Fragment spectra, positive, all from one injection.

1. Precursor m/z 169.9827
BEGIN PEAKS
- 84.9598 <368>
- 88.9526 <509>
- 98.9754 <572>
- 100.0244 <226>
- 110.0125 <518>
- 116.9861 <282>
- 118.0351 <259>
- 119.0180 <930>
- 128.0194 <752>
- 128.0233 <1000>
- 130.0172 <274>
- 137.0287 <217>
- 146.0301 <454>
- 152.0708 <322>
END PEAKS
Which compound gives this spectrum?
Formula: undetermined. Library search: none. RT 0.2 min.

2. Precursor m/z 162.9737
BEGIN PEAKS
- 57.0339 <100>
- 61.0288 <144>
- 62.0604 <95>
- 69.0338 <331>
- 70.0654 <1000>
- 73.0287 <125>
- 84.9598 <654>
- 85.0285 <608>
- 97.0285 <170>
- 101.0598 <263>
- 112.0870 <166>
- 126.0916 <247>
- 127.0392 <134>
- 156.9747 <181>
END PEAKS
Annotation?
Formula: undetermined. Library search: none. RT 0.3 min.

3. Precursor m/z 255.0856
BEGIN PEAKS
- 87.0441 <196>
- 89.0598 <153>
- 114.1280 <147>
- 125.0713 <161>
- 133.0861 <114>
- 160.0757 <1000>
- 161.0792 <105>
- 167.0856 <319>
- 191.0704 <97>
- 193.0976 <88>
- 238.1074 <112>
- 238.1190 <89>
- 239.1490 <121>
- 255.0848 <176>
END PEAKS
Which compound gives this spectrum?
Fragments with one fitting formula: 133.0861 C6H13O3+, 125.0713 C6H9N2O+, 89.0598 C4H9O2+, 87.0441 C4H7O2+. Often a marker: 89.0598 (polyethylene glycol unit); isomers are possible. Formula: undetermined. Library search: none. RT 0.8 min.

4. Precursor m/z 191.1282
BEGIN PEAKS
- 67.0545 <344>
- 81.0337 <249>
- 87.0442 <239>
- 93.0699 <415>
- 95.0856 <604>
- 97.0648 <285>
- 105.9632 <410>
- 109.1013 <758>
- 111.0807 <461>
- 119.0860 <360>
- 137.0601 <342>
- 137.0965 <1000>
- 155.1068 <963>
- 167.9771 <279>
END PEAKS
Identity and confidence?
Tentative composition C9H19O4+. Another ion of the same compound would help confirm this. RT 1.2 min.
Peak assignments: m/z 155.1068 C9H15O2+ (loss of 2 H2O) | m/z 137.0965 C9H13O+ (loss of 3 H2O) | m/z 119.0860 C9H11+ (loss of H8O4) | m/z 111.0807 C7H11O+ (loss of C2H8O3) | m/z 109.1013 C8H13+ (loss of CH6O4) | m/z 97.0648 C6H9O+ (loss of C3H10O3) | m/z 95.0856 C7H11+ (loss of C2H8O4) | m/z 93.0699 C7H9+ (loss of C2H10O4) | m/z 87.0442 C4H7O2+ | m/z 81.0337 C5H5O+ | m/z 67.0545 C5H7+

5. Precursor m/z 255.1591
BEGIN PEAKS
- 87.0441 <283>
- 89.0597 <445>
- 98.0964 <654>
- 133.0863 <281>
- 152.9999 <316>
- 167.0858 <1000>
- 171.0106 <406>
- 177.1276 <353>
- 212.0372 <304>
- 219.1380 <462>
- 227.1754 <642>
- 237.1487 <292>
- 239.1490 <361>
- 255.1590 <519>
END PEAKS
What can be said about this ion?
Losses from the precursor: H2O to 237.1487, 2 H2O to 219.1380. Fragments with one fitting formula: 133.0863 C6H13O3+, 98.0964 C6H12N+, 89.0597 C4H9O2+, 87.0441 C4H7O2+. Often a marker: 133.0863 (polyethylene glycol unit), 89.0597 (polyethylene glycol unit); isomers are possible. Formula: undetermined. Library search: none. RT 1.9 min.

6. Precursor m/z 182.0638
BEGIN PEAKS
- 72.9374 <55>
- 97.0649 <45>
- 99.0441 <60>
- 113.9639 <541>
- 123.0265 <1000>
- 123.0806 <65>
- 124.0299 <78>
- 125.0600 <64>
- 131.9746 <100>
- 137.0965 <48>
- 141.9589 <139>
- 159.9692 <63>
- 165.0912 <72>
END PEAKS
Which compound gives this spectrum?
Fragments with one fitting formula: 123.0806 C8H11O+. Formula: undetermined. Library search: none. RT 2.0 min.

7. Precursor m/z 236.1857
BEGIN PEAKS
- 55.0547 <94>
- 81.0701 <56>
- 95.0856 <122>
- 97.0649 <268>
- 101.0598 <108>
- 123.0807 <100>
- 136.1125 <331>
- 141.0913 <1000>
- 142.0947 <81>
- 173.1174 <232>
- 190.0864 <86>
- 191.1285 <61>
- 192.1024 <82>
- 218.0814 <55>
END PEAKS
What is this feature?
Tentative composition C11H26NO4+. RT 2.2 min.
Peak assignments: m/z 191.1285 C9H19O4+ (loss of C2H7N) | m/z 173.1174 C9H17O3+ (loss of C2H9NO) | m/z 141.0913 C8H13O2+ (loss of C3H13NO2) | m/z 123.0807 C8H11O+ | m/z 101.0598 C5H9O2+ | m/z 97.0649 C6H9O+ | m/z 95.0856 C7H11+ | m/z 81.0701 C6H9+ | m/z 55.0547 C4H7+

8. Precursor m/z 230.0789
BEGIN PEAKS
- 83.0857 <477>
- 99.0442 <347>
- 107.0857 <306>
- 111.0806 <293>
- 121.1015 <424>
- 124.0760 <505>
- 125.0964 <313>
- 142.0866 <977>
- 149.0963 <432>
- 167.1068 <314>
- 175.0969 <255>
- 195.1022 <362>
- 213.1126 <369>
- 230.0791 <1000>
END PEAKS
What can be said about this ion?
Tentative composition C11H13NNaO3+. Another ion of the same compound would help confirm this. RT 2.7 min.
Peak assignments: m/z 230.0791 C11H13NNaO3+ precursor | m/z 149.0963 C10H13O+ (loss of CNNaO2) | m/z 142.0866 C7H12NO2+ (loss of C4HNaO) | m/z 125.0964 C8H13O+ | m/z 124.0760 C7H10NO+ | m/z 121.1015 C9H13+ | m/z 111.0806 C7H11O+ | m/z 107.0857 C8H11+ | m/z 99.0442 C5H7O2+ | m/z 83.0857 C6H11+

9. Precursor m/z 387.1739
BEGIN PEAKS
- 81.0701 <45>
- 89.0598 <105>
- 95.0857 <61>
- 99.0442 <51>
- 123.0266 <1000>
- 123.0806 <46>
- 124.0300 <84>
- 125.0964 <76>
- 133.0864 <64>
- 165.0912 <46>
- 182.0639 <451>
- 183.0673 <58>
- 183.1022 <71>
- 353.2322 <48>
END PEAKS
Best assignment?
Candidate ion formulas, none certain: C21H27N2O3S+, score 0.74. The first would be C21H26N2O3S as [M+H]+. Under C21H27N2O3S+: main product ions: 183.1022 C10H15O3+, 182.0639 C9H12NOS+, 165.0912 C10H13O2+, 125.0964 C8H13O+, 123.0806 C8H11O+, 123.0266 C7H7S+, 99.0442 C5H7O2+, 95.0857 C7H11+, 81.0701 C6H9+. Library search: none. RT 4.0 min.

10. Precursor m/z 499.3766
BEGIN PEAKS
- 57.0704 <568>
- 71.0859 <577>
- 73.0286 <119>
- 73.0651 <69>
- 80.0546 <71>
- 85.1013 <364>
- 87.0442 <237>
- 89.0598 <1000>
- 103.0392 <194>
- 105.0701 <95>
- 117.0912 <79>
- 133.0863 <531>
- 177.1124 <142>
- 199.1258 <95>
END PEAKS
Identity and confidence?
Tentative composition C27H51N2O6+. This spectrum alone may not be enough to confirm it. RT 5.9 min.
Peak assignments: m/z 117.0912 C6H13O2+ | m/z 105.0701 C8H9+ | m/z 103.0392 C4H7O3+ | m/z 87.0442 C4H7O2+ | m/z 85.1013 C6H13+ | m/z 73.0651 C4H9O+ | m/z 73.0286 C3H5O2+ | m/z 71.0859 C5H11+ | m/z 57.0704 C4H9+

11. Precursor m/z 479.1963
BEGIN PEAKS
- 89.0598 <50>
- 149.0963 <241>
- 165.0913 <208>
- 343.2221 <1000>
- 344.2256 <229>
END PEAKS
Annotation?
Fragments with one fitting formula: 149.0963 C10H13O+, 89.0598 C4H9O2+. Formula: undetermined. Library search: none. RT 6.3 min.

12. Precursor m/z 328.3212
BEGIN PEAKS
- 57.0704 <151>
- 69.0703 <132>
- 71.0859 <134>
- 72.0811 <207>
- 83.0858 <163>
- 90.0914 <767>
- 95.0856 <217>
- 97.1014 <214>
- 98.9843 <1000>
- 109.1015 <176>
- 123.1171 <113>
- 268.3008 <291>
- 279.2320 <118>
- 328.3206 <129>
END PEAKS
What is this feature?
C20H42NO2+; most likely C20H41NO2 as [M+H]+. No structure assigned. RT 6.5 min.
Peak assignments: m/z 328.3206 C20H42NO2+ precursor | m/z 268.3008 C18H38N+ (loss of C2H4O2) | m/z 123.1171 C9H15+ | m/z 109.1015 C8H13+ | m/z 97.1014 C7H13+ | m/z 95.0856 C7H11+ | m/z 90.0914 C4H12NO+ | m/z 83.0858 C6H11+ | m/z 72.0811 C4H10N+ | m/z 71.0859 C5H11+ | m/z 69.0703 C5H9+ | m/z 57.0704 C4H9+

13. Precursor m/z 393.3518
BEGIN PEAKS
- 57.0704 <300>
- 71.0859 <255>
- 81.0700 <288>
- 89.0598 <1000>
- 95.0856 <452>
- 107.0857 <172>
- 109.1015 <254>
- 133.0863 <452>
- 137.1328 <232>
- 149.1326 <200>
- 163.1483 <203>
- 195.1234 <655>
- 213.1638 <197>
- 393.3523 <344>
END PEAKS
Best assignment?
Tentative composition C29H45+. Another ion of the same compound would help confirm this. RT 6.6 min.
Peak assignments: m/z 393.3523 C29H45+ precursor | m/z 213.1638 C16H21+ | m/z 163.1483 C12H19+ | m/z 149.1326 C11H17+ | m/z 137.1328 C10H17+ | m/z 109.1015 C8H13+ | m/z 107.0857 C8H11+ | m/z 95.0856 C7H11+ | m/z 81.0700 C6H9+ | m/z 71.0859 C5H11+ | m/z 57.0704 C4H9+

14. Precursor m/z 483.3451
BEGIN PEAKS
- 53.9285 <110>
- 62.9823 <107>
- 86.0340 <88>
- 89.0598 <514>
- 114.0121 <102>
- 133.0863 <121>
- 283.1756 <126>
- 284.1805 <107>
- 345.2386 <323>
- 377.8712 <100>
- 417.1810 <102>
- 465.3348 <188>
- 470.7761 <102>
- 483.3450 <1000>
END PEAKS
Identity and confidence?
Tentative composition C29H48NaO4+. Another ion of the same compound would help confirm this. RT 6.8 min.

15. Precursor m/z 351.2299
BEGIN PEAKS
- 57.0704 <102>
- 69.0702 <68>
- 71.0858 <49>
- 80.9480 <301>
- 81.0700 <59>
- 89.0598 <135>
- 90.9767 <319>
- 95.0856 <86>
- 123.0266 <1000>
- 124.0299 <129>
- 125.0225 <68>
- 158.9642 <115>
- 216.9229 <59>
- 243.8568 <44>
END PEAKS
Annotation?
Tentative composition C19H36KO3+. Another ion of the same compound would help confirm this. Some main peaks are unassigned, so the spectrum may be mixed. RT 6.9 min.

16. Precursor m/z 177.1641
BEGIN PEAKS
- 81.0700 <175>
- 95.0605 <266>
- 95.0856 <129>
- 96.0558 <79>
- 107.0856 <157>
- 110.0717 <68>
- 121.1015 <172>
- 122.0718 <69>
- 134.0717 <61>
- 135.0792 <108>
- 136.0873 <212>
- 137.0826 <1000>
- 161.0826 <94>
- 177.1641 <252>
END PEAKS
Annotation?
Tentative composition C13H21+. Some main peaks are unassigned, so the spectrum may be mixed. RT 6.9 min.

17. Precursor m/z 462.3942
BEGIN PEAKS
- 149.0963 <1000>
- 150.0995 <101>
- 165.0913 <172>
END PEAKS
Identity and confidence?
C29H52NO3+; most likely C29H48O3 as [M+NH4]+. No structure assigned. Class: Prenol lipids. RT 7.1 min.
Peak assignments: m/z 165.0913 C10H13O2+ | m/z 149.0963 C10H13O+

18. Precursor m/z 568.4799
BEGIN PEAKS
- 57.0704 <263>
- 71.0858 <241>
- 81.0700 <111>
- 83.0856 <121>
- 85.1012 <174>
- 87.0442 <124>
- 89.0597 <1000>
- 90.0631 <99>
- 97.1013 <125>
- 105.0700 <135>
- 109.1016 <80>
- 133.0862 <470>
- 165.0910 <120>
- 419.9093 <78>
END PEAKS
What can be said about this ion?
Tentatively CCCCCCCCCCCCCCCCOCCOCCOCCOCCOCCOCCOCCO or a related isomer (C30H62O8, [M+NH4]+). Class: Organooxygen compounds. RT 7.2 min.
Peak assignments: m/z 165.0910 C10H13O2+ | m/z 109.1016 C8H13+ | m/z 105.0700 C8H9+ | m/z 97.1013 C7H13+ | m/z 87.0442 C4H7O2+ | m/z 85.1012 C6H13+ | m/z 83.0856 C6H11+ | m/z 81.0700 C6H9+ | m/z 71.0858 C5H11+ | m/z 57.0704 C4H9+
Ranked candidates for C30H62O8 [M+NH4]+: CCCCCCCCCCCCCCCCOCCOCCOCCOCCOCCOCCOCCO 0.62 | other 0.38

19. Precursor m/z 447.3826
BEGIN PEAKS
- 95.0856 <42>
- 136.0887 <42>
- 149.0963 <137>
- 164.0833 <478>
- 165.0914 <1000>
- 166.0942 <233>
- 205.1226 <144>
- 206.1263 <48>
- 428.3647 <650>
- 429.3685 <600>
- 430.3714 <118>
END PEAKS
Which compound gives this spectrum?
Tentative composition C29H51O3+. Another ion of the same compound would help confirm this. RT 7.3 min.
Peak assignments: m/z 428.3647 C29H48O2+• | m/z 205.1226 C13H17O2+ | m/z 165.0914 C10H13O2+ | m/z 164.0833 C10H12O2+• | m/z 149.0963 C10H13O+ | m/z 95.0856 C7H11+

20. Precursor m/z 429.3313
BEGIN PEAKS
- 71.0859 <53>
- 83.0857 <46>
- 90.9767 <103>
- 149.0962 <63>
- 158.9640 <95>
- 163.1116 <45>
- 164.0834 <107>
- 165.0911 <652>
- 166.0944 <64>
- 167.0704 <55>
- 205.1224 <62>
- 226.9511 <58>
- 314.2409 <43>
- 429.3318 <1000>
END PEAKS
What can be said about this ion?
Fragments with one fitting formula: 163.1116 C11H15O+, 149.0962 C10H13O+, 83.0857 C6H11+, 71.0859 C5H11+. Formula: undetermined. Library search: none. RT 8.2 min.

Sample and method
Source: Homo sapiens
Mass spectrometer: Q Exactive
Study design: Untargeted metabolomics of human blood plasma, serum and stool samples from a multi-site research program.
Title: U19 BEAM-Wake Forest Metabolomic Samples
Tags: Serum, Plasma, Fecal
Repository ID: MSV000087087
